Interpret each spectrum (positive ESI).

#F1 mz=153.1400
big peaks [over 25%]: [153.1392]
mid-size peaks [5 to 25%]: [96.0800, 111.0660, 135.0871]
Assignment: Tentative composition C9H17N2+. (p = 0.60). RT 505 s.
Peaks:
  m/z 153.1392 precursor
  m/z 96.0800 C6H10N+ (loss of C3H7N)

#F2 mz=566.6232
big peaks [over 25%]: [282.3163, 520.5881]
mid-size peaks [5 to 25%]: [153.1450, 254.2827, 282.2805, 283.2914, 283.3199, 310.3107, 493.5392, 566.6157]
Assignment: Tentative composition C38H80NO+. (p = 0.60). RT 509 s.
Peaks:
  m/z 520.5881 C36H74N+ (loss of C2H6O)
  m/z 493.5392 C34H69O+ (loss of C4H11N)
  m/z 282.3163 C19H40N+
  m/z 254.2827 C17H36N+

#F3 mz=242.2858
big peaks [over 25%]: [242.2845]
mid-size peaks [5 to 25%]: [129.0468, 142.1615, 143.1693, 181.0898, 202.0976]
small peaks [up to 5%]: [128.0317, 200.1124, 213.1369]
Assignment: Tentative composition C16H36N+. This scan alone may not settle the call. RT 516 s.

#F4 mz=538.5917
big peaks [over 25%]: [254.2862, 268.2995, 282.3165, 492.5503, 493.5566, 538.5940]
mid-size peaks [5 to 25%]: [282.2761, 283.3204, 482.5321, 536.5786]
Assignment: Losses from the precursor: C2H6O to 492.5503, C4H8 to 482.5321. Tentative formulas, best first: C36H76NO+ (71% of fragment height). Top candidate: [M+H]+ of C36H75NO. Under C36H76NO+: fragments: 492.5503 C34H70N+, 482.5321 C32H68NO+, 282.3165 C19H40N+, 268.2995 C18H38N+, 254.2862 C17H36N+. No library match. RT 522 s.

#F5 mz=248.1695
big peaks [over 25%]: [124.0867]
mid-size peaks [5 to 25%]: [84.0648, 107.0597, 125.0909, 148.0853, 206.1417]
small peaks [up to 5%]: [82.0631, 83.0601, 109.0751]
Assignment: Composition C12H19N6+; not identified further. The selected precursor is its M+1 isotope peak. (p = 0.96). RT 522 s.

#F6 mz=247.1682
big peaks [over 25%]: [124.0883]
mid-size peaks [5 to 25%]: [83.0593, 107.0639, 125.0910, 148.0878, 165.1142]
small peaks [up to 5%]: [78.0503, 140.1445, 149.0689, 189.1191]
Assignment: Tentative composition C12H19N6+. (p = 0.74). RT 527 s.
Peaks:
  m/z 165.1142 C8H13N4+ (loss of C4H6N2)
  m/z 148.0878 C8H10N3+ (loss of C4H9N3)
  m/z 124.0883 C6H10N3+
  m/z 83.0593 C4H7N2+

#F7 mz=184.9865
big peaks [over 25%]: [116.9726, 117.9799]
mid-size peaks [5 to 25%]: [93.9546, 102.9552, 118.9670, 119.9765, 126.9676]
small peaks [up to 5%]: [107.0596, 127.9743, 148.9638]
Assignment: Likely inorganic or metal-containing ion. (p = 0.80). RT 532 s.

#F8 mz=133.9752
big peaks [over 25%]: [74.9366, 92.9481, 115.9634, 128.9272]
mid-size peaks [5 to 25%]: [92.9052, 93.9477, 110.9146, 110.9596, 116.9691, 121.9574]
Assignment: Likely inorganic or metal-containing ion. (p = 0.80). RT 533 s.

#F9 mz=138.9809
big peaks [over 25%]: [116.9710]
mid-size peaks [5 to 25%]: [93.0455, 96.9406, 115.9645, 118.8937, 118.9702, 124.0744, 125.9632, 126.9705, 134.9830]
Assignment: Likely inorganic or metal-containing ion. (p = 0.80). RT 533 s.

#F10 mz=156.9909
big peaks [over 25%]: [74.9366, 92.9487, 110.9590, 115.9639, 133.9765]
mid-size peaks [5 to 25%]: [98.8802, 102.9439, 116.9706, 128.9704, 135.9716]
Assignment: Likely inorganic or metal-containing ion. (p = 0.80). RT 534 s.

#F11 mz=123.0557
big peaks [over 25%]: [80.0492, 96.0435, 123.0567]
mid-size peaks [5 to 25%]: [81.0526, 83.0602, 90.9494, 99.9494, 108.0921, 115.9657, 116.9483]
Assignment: [M+H]+ of C6H6N2O, probably Nicotinamide, NC(=O)c1cccnc1. Class: Pyridines and derivatives. This scan alone may not settle the call. (p = 0.89). RT 537 s.
Peaks:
  m/z 123.0567 precursor
  m/z 96.0435 C5H6NO+ (loss of HCN)
  m/z 80.0492 C5H6N+ (loss of HNCO)
Candidates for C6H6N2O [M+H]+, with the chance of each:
  Nicotinamide, NC(=O)c1cccnc1 (0.89)
  not listed (0.11)

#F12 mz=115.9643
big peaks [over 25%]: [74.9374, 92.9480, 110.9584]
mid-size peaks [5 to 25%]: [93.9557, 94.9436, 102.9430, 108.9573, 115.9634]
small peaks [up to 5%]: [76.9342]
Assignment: Likely inorganic or metal-containing ion. (p = 0.80). RT 539 s.

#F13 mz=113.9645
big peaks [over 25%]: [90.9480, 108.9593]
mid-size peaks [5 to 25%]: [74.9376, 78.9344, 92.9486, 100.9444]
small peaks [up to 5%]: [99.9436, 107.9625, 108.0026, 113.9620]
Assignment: Likely iron adduct ion: FeC2H4NO+. (p = 0.96). RT 542 s.

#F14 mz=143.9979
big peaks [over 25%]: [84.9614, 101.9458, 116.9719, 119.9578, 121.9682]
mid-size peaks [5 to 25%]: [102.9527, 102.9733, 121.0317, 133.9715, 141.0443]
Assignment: Likely inorganic or metal-containing ion. This scan alone may not settle the call. (p = 0.69). RT 551 s.

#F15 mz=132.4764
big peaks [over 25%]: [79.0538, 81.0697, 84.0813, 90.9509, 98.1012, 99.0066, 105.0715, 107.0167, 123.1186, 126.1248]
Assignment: No formula scored well. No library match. RT 553 s.

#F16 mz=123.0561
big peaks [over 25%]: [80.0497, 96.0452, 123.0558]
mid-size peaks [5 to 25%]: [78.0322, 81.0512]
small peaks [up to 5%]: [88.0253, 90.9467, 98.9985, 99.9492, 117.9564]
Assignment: [M+H]+ of C6H6N2O, probably Nicotinamide, NC(=O)c1cccnc1. Class: Pyridines and derivatives. This scan alone may not settle the call. (p = 0.88). RT 563 s.
Peaks:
  m/z 123.0558 precursor
  m/z 96.0452 C5H6NO+ (loss of HCN)
  m/z 80.0497 C5H6N+ (loss of HNCO)
Candidates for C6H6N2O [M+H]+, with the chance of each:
  Nicotinamide, NC(=O)c1cccnc1 (0.88)
  not listed (0.12)

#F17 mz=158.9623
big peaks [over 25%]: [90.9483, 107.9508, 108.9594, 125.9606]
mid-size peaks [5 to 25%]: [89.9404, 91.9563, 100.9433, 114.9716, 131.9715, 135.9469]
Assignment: Likely inorganic or metal-containing ion. (p = 0.80). RT 567 s.

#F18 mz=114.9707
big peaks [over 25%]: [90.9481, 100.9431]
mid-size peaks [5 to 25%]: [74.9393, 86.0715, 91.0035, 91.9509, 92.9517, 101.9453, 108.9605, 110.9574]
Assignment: Likely inorganic or metal-containing ion. (p = 0.80). RT 575 s.

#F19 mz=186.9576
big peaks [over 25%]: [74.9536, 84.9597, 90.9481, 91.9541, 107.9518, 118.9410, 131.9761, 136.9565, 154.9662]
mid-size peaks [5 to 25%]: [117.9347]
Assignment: Likely inorganic or metal-containing ion. This scan alone may not settle the call. (p = 0.78). RT 576 s.

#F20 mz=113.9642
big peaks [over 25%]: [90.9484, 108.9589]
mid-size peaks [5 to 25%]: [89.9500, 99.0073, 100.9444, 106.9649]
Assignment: Likely iron adduct ion: FeC2H4NO+. (p = 0.96). RT 577 s.

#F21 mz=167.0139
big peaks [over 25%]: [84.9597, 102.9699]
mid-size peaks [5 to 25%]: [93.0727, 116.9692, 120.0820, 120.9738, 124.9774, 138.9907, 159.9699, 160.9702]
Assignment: Likely calcium adduct ion: CaC5H7N2O2+. This scan alone may not settle the call. (p = 0.82). RT 582 s.

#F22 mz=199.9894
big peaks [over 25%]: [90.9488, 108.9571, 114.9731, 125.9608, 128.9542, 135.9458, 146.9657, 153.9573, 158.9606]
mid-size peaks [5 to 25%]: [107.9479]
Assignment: Likely inorganic or metal-containing ion. This scan alone may not settle the call. (p = 0.78). RT 582 s.

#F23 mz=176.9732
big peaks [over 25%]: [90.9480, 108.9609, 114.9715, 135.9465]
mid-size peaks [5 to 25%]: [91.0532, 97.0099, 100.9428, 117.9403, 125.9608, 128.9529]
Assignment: Likely inorganic or metal-containing ion. This scan alone may not settle the call. (p = 0.75). RT 595 s.

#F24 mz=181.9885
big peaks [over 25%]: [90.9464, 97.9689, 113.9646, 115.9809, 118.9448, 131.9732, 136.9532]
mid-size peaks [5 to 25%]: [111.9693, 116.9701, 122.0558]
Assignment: Likely inorganic or metal-containing ion. (p = 0.80). RT 598 s.

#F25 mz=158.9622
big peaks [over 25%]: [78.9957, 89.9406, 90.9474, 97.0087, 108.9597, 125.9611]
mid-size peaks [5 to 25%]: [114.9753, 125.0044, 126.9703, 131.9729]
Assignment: Likely inorganic or metal-containing ion. (p = 0.80). RT 601 s.

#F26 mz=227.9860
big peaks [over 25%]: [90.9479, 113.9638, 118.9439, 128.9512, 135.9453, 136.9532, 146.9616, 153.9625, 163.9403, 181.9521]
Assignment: Likely inorganic or metal-containing ion. This scan alone may not settle the call. (p = 0.74). RT 603 s.

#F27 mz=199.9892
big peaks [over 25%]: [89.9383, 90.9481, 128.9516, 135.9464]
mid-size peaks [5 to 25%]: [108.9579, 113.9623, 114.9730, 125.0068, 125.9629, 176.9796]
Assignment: Likely inorganic or metal-containing ion. This scan alone may not settle the call. (p = 0.78). RT 617 s.

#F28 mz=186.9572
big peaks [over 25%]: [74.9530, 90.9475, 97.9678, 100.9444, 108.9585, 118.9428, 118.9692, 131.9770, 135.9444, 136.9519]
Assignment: Likely inorganic or metal-containing ion. (p = 0.80). RT 620 s.

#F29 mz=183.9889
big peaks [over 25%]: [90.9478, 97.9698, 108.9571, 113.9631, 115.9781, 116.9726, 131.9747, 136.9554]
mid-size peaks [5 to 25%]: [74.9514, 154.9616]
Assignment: Likely inorganic or metal-containing ion. (p = 0.80). RT 624 s.

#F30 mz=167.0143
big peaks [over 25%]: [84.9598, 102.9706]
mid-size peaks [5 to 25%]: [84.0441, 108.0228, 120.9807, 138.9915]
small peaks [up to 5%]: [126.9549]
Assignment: Likely inorganic or metal-containing ion. (p = 0.80). RT 626 s.

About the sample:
Acquired on: maXis
Study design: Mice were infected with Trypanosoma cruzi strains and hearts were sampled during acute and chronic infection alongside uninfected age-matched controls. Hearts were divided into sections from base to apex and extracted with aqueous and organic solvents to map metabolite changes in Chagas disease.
Run type: blank
Study: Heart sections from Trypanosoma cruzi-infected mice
